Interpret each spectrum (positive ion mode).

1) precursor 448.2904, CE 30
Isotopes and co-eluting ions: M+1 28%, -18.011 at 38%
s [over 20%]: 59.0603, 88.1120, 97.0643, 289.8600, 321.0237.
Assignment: Fragments with one fitting formula: 97.0643 C6H9O+, 88.1120 C5H14N+, 59.0603 C2H7N2+. Eluted at 359 s.

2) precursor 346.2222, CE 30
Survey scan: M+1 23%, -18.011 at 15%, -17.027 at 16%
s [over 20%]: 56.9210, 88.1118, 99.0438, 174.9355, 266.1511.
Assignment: Ion formula probably C17H32NO6+. This scan alone may not settle the call. Eluted at 362 s.
Peaks:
  88.1118 C5H14N+
  99.0438 C5H7O2+
  266.1511 C15H22O4+•

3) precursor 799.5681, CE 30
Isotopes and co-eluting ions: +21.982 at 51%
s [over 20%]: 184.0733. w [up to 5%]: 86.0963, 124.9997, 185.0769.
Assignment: A weak lead: PC 36:4;O, C44H80NO9P, [M+H]+. What was isolated is the M+1 isotope of that ion. Eluted at 359 s.

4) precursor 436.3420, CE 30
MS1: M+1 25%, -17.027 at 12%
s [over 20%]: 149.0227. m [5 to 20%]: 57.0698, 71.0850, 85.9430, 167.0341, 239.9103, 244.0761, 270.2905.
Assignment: Ion C26H46NO4+, likely [M+NH4]+ of C26H42O4; structure open. Likely class: Benzene and substituted derivatives. Eluted at 359 s.
Structure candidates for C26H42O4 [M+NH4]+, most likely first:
  Dinonyl phthalate, CCCCCCCCCOC(=O)c1ccccc1C(=O)OCCCCCCCCC, p=11%
  Octyl decyl phthalate, CCCCCCCCCCOC(=O)c1ccccc1C(=O)OCCCCCCCC, p=5%
  1-O-heptyl 2-O-undecyl benzene-1,2-dicarboxylate, CCCCCCCCCCCOC(=O)c1ccccc1C(=O)OCCCCCCC, p=4%
  bis(2-ethylheptyl) benzene-1,2-dicarboxylate, CCCCCC(CC)COC(=O)c1ccccc1C(=O)OCC(CC)CCCCC, p=3%
  other, p=77%
Peaks:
  57.0698 C4H9+
  71.0850 C5H11+
  149.0227 C8H5O3+
  167.0341 C8H7O4+

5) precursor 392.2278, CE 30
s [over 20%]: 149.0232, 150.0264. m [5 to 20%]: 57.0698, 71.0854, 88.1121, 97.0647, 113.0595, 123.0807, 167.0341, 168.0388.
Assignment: Ion formula probably C18H34NO8+. This ion alone may not settle the call. The spectrum may be mixed. Eluted at 359 s.
Peaks:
  57.0698 C4H9+
  71.0854 C5H11+
  88.1121 C5H14N+
  97.0647 C6H9O+
  113.0595 C6H9O2+
  123.0807 C8H11O+
  149.0232 C8H5O3+
  167.0341 C8H7O4+

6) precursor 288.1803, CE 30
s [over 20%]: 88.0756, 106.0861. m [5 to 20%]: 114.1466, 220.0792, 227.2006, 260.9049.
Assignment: Composition C14H26NO5+; not identified further. This scan alone may not settle the call. The spectrum may be mixed. Eluted at 362 s.
Peaks:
  88.0756 C4H10NO+
  106.0861 C4H12NO2+

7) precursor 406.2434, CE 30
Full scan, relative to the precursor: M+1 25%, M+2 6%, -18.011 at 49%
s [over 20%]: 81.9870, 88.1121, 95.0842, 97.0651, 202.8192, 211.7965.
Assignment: Ion formula probably C19H36NO8+. This scan alone may not settle the call. Eluted at 360 s.

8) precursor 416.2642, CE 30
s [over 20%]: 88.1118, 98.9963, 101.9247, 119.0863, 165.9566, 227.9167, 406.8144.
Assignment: Ion formula probably C21H38NO7+. This ion alone may not settle the call. The spectrum may be mixed. Eluted at 362 s.

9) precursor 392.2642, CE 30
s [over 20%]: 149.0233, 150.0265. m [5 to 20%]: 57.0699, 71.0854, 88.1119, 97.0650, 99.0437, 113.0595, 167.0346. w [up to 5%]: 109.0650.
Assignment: Ion formula probably C19H38NO7+. This ion alone may not settle the call. The spectrum may be mixed. Eluted at 360 s.
Peaks:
  57.0699 C4H9+
  71.0854 C5H11+
  88.1119 C5H14N+
  97.0650 C6H9O+
  99.0437 C5H7O2+
  109.0650 C7H9O+
  113.0595 C6H9O2+
  149.0233 C8H5O3+

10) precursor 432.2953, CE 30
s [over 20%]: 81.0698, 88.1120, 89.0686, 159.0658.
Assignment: Ion formula probably C22H42NO7+. This scan alone may not settle the call. The spectrum may be mixed. Eluted at 362 s.
Peaks:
  81.0698 C6H9+
  88.1120 C5H14N+
  159.0658 C7H11O4+

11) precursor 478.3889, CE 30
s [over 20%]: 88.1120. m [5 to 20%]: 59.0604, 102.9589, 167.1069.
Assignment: Ion formula probably C29H52NO4+. Likely class: Steroids and steroid derivatives. The spectrum may be mixed. Eluted at 358 s.
Peaks:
  88.1120 C5H14N+
  167.1069 C10H15O2+

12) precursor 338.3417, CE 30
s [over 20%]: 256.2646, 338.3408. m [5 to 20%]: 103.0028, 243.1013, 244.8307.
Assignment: Composition C22H44NO+; not identified further. This scan alone may not settle the call. The spectrum may be mixed. Eluted at 358 s.

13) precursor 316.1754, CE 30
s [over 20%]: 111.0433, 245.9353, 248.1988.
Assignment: Ion formula probably C15H26NO6+. This scan alone may not settle the call. Some main peaks are unassigned, so the spectrum may be mixed. The spectrum may be mixed. Eluted at 361 s.

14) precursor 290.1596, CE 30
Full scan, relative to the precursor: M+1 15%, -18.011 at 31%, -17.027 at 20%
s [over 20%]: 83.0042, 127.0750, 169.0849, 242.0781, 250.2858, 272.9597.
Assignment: Ion formula probably C13H24NO6+. Eluted at 362 s.
Structure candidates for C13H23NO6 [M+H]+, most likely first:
  diethyl 2-[(2S)-4-methyl-1-nitropentan-2-yl]propanedioate, CCOC(=O)C(C(=O)OCC)C(CC(C)C)C[N+](=O)[O-], p=10%
  other, p=90%
Peaks:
  127.0750 C7H11O2+
  169.0849 C9H13O3+

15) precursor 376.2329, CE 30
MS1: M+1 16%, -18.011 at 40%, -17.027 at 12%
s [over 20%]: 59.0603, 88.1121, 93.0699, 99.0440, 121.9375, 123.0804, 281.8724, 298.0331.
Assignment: Ion formula probably C18H34NO7+. This scan alone may not settle the call. Eluted at 360 s.
Peaks:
  88.1121 C5H14N+
  93.0699 C7H9+
  99.0440 C5H7O2+
  123.0804 C8H11O+

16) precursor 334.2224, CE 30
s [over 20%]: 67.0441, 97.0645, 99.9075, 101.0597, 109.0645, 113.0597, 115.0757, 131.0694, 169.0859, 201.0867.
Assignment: Ion C16H32NO6+, likely [M+NH4]+ of C16H28O6; structure open. The spectrum may be mixed. Eluted at 360 s.
Peaks:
  97.0645 C6H9O+
  101.0597 C5H9O2+
  109.0645 C7H9O+
  113.0597 C6H9O2+
  115.0757 C6H11O2+
  131.0694 C6H11O3+
  169.0859 C9H13O3+

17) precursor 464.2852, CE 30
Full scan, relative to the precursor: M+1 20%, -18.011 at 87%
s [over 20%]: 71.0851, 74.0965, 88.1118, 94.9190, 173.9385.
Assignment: Ion formula probably C22H42NO9+. This ion alone may not settle the call. Eluted at 359 s.
Peaks:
  71.0851 C5H11+
  74.0965 C4H12N+
  88.1118 C5H14N+

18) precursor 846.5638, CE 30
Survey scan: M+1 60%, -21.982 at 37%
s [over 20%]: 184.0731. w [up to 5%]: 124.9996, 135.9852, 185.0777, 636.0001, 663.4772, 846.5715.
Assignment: Probably PC 40:8;O, C48H80NO9P, as [M+H]+. Eluted at 359 s.
Peaks:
  184.0731 C5H15NO4P+
  846.5715 C48H81NO9P+ precursor

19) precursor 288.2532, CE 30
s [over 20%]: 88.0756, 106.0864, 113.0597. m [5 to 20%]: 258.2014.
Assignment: Tentatively Lauryl diethanolamide, CCCCCCCCCCCC(=O)N(CCO)CCO or a related isomer (C16H33NO3, [M+H]+). The spectrum may be mixed. Eluted at 361 s.
Structure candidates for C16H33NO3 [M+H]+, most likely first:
  Lauryl diethanolamide, CCCCCCCCCCCC(=O)N(CCO)CCO, p=32%
  other, p=68%
Peaks:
  88.0756 C4H10NO+
  106.0864 C4H12NO2+
  113.0597 C6H9O2+

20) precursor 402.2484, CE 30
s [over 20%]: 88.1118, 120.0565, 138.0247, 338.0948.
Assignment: Ion formula probably C20H36NO7+. This ion alone may not settle the call. The spectrum may be mixed. Eluted at 362 s.
Peaks:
  88.1118 C5H14N+
  120.0565 C8H8O+•

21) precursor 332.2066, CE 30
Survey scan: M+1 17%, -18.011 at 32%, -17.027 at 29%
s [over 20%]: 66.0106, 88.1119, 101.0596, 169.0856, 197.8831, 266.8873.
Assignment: Ion formula probably C16H30NO6+. This scan alone may not settle the call. Eluted at 361 s.
Peaks:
  66.0106 C4H2O+•
  88.1119 C5H14N+
  101.0596 C5H9O2+
  169.0856 C9H13O3+

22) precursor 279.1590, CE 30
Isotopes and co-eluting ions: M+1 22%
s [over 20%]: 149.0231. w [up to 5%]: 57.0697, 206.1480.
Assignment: Tentatively Dibutyl phthalate, CCCCOC(=O)c1ccccc1C(=O)OCCCC or a related isomer (C16H22O4, [M+H]+). Likely class: Benzene and substituted derivatives. Eluted at 359 s.
Structure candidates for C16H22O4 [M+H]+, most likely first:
  Dibutyl phthalate, CCCCOC(=O)c1ccccc1C(=O)OCCCC, p=32%
  Diisobutyl phthalate, CC(C)COC(=O)c1ccccc1C(=O)OCC(C)C, p=9%
  Octyl hydrogen phthalate, CCCCCCCCOC(=O)c1ccccc1C(=O)O, p=6%
  other, p=53%
Peaks:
  57.0697 C4H9+
  149.0231 C8H5O3+

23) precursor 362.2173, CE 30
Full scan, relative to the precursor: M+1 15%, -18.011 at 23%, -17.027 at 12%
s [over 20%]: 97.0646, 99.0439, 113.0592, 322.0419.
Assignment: Ion formula probably C17H32NO7+. Eluted at 360 s.
Structure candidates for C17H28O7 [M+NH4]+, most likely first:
  [6-oxo-6-(2-prop-2-enoyloxyethoxy)hexyl] 6-hydroxyhexanoate, C=CC(=O)OCCOC(=O)CCCCCOC(=O)CCCCCO, p=18%
  other, p=82%
Peaks:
  97.0646 C6H9O+
  99.0439 C5H7O2+
  113.0592 C6H9O2+

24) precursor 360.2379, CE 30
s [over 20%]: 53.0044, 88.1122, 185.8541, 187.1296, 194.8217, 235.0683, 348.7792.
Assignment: Ion formula probably C18H34NO6+. This scan alone may not settle the call. Some main peaks are unassigned, so the spectrum may be mixed. The spectrum may be mixed. Eluted at 362 s.

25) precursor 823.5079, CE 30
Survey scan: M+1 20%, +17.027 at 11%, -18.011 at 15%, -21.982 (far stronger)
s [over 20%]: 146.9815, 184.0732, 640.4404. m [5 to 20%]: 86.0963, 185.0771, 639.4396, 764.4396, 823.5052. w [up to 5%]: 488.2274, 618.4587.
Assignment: Composition C46H74NNaO8P+; not identified further. Likely class: Glycerophospholipids. What was isolated is the M+1 isotope of that ion. Eluted at 360 s.

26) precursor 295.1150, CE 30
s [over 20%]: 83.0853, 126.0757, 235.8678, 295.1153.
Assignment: Ion formula probably C13H20NaO6+. This ion alone may not settle the call. The spectrum may be mixed. Eluted at 359 s.

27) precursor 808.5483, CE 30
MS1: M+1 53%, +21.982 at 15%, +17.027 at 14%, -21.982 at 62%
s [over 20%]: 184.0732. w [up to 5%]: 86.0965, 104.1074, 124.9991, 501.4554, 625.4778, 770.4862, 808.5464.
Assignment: Ion formula probably C45H79NO9P+. Eluted at 359 s.
Peaks:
  184.0732 C5H15NO4P+
  808.5464 C45H79NO9P+ precursor

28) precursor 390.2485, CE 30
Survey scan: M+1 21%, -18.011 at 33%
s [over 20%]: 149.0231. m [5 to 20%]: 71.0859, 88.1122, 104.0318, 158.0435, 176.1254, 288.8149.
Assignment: Ion formula probably C19H36NO7+. This ion alone may not settle the call. Eluted at 360 s.
Peaks:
  71.0859 C5H11+
  88.1122 C5H14N+
  149.0231 C8H5O3+
  158.0435 C6H8NO4+

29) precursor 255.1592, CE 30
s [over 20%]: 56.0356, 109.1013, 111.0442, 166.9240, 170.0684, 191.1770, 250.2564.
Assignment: Composition C14H23O4+; not identified further. This scan alone may not settle the call. Some main peaks are unassigned, so the spectrum may be mixed. The spectrum may be mixed. Eluted at 358 s.

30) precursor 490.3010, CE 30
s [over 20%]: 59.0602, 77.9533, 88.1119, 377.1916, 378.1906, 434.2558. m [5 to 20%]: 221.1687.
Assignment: Fragments with one fitting formula: 88.1119 C5H14N+, 59.0602 C2H7N2+. The spectrum may be mixed. Eluted at 360 s.

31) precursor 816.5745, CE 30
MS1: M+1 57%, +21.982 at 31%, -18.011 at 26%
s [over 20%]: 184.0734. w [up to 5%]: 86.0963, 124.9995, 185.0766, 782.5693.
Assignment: Ion formula probably C44H83NO10P+. Likely class: Glycerophospholipids. Eluted at 362 s.
Peaks:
  184.0734 C5H15NO4P+

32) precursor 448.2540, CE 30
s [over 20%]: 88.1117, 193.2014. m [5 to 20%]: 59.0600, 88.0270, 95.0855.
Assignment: Ion formula probably C21H38NO9+. This scan alone may not settle the call. The spectrum may be mixed. Eluted at 361 s.
Peaks:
  88.1117 C5H14N+
  95.0855 C7H11+

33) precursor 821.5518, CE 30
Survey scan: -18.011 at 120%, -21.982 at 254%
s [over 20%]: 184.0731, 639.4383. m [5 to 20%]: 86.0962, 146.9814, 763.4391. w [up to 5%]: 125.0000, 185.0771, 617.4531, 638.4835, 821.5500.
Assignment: A weak lead: PC 38:7;O, C46H78NO9P, [M+H]+. What was isolated is the M+1 isotope of that ion. Eluted at 358 s.

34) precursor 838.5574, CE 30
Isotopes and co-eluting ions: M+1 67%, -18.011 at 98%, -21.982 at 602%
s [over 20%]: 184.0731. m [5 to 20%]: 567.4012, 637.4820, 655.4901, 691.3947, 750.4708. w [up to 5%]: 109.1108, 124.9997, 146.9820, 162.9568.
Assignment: Tentatively CCCCCCCCC=CCC=CC=CC(O)CCCC(=O)OCC(COP(=O)([O-])OCC[N+](C)(C)C)OC(=O)CCCCCCCCc1oc(CCC)c(C)c1C or a related isomer (C46H80NO10P, [M+H]+). Likely class: Glycerophospholipids. Eluted at 360 s.
Peaks:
  184.0731 C5H15NO4P+
  567.4012 C29H60O8P+
  637.4820 C41H65O5+
  750.4708 C41H69NO9P+ (C5H12O lost)

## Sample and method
MS platform: Thermo Orbitrap ID-X Tribrid
Run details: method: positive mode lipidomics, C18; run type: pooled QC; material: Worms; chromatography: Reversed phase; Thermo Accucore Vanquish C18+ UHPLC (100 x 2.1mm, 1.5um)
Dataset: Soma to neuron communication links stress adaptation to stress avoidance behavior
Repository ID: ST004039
